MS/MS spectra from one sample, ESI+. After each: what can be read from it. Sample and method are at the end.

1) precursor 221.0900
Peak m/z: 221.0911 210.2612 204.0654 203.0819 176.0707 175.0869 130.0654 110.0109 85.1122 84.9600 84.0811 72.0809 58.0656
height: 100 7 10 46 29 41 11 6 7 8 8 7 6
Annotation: Ion C11H13N2O3+, likely [M+H]+ of C11H12N2O3; structure open. (p = 0.83). Retention time: 0.5 min.
Peak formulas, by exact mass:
  58.0656 = C3H8N+
  84.0811 = C5H10N+
  110.0109 = C4H2N2O2+•
  130.0654 = C9H8N+ (C2H5NO3 lost)
  175.0869 = C10H11N2O+ (CH2O2 lost)
  176.0707 = C10H10NO2+ (CH3NO lost)
  203.0819 = C11H11N2O2+ (H2O lost)
  204.0654 = C11H10NO3+ (NH3 lost)
  221.0911 = C11H13N2O3+ precursor

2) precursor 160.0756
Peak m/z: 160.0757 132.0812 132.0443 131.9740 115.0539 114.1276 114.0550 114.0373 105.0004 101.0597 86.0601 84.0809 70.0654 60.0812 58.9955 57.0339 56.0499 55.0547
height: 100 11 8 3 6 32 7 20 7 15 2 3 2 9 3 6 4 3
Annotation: The ion is C10H10NO+. Another ion of the same compound would help confirm this. Retention time: 0.5 min.

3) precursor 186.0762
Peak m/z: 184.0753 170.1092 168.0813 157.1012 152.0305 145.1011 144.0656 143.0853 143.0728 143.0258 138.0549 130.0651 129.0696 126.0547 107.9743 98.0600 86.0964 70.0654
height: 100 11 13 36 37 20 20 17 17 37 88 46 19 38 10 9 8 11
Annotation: Losses from the precursor: C2H2O to 144.0656, C2H4O2 to 126.0547. Low-mass fragments fit 144.0656 C6H10NO3+, 138.0549 C7H8NO2+, 126.0547 C6H8NO2+, 98.0600 C5H8NO+, 70.0654 C4H8N+. Formula: undetermined. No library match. Retention time: 3.0 min.

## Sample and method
Species: Mus musculus
Mass spectrometer: Q Exactive
Study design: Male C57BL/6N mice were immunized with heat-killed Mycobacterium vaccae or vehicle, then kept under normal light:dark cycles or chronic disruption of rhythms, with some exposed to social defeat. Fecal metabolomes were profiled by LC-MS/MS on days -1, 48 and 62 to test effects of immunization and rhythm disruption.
Material: feces
Strain: C57BL/6N
Setting: normal light:dark cycle
Treatment: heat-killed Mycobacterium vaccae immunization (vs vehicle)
Social defeat: SD
Latitude and longitude as deposited: 40.10 N, 107.25 W
Method: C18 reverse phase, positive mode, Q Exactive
Time: day -1
Title: ONR Primary - Stool
Tags: GNPS, stool, sleep, metabolomics
Accession: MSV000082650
